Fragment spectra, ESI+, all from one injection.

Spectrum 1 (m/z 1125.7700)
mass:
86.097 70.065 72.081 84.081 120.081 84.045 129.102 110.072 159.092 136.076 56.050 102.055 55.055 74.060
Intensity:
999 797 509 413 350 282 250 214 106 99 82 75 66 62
Fragments with one fitting formula: 86.097 C5H12N+, 72.081 C4H10N+, 70.065 C4H8N+. Possible markers: 86.097 (leucine or isoleucine immonium), 70.065 (proline immonium). Retention 301 s.

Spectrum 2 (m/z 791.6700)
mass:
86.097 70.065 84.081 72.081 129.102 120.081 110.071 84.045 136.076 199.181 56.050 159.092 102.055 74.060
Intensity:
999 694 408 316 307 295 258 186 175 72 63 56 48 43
Fragments with one fitting formula: 86.097 C5H12N+, 84.081 C5H10N+, 70.065 C4H8N+. Possible markers: 86.097 (leucine or isoleucine immonium), 84.081 (lysine or pipecolate immonium), 70.065 (proline immonium). Retention 243 s.

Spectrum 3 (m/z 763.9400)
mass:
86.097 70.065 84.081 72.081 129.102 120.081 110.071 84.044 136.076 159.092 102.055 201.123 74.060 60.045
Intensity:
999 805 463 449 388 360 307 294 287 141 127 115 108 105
Fragments with one fitting formula: 86.097 C5H12N+, 84.081 C5H10N+, 70.065 C4H8N+. Possible markers: 86.097 (leucine or isoleucine immonium), 84.081 (lysine or pipecolate immonium), 70.065 (proline immonium). Retention 261 s.

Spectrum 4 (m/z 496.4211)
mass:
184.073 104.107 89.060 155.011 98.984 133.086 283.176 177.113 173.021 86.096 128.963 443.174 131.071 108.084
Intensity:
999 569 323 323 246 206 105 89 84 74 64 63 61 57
Fragments with one fitting formula: 133.086 C6H13O3+, 104.107 C5H14NO+, 89.060 C4H9O2+. Possible markers: 133.086 (polyethylene glycol unit), 104.107 (choline), 89.060 (polyethylene glycol unit). Retention 508 s.

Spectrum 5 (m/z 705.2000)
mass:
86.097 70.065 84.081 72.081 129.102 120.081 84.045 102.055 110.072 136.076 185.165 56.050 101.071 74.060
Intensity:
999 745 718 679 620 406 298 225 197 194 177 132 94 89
Fragments with one fitting formula: 86.097 C5H12N+, 84.081 C5H10N+, 70.065 C4H8N+. Possible markers: 86.097 (leucine or isoleucine immonium), 84.081 (lysine or pipecolate immonium), 70.065 (proline immonium). Retention 249 s.

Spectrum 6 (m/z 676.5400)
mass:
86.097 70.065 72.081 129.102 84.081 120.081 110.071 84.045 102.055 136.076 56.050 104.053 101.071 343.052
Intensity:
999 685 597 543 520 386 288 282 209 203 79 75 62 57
Fragments with one fitting formula: 86.097 C5H12N+, 72.081 C4H10N+, 70.065 C4H8N+. Possible markers: 86.097 (leucine or isoleucine immonium), 70.065 (proline immonium). Retention 243 s.

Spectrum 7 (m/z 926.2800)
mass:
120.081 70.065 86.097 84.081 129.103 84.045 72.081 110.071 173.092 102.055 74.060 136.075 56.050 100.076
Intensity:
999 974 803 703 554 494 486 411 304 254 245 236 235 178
Fragments with one fitting formula: 120.081 C8H10N+, 86.097 C5H12N+, 70.065 C4H8N+. Possible markers: 120.081 (phenylalanine immonium), 86.097 (leucine or isoleucine immonium), 70.065 (proline immonium). Retention 251 s.

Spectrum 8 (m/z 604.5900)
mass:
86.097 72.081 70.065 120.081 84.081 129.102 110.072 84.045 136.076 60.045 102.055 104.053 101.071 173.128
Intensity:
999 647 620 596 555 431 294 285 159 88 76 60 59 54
Fragments with one fitting formula: 86.097 C5H12N+, 72.081 C4H10N+, 70.065 C4H8N+. Possible markers: 86.097 (leucine or isoleucine immonium), 70.065 (proline immonium). Retention 245 s.

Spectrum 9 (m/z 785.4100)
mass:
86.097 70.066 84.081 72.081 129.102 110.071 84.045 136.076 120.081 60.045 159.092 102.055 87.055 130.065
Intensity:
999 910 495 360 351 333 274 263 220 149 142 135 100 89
Fragments with one fitting formula: 86.097 C5H12N+, 84.081 C5H10N+, 70.066 C4H8N+. Possible markers: 86.097 (leucine or isoleucine immonium), 84.081 (lysine or pipecolate immonium), 70.066 (proline immonium). Retention 276 s.

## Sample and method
Organism: Mus musculus
Mass spectrometer: Q Exactive
Preparation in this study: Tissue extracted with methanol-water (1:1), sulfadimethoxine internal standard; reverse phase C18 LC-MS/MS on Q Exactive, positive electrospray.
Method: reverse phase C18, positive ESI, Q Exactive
Material: caecum
Extract: methanol-water (1:1)
Study: ABX 3D Mouse Plates 1-16
Tags: 3DMouse
MassIVE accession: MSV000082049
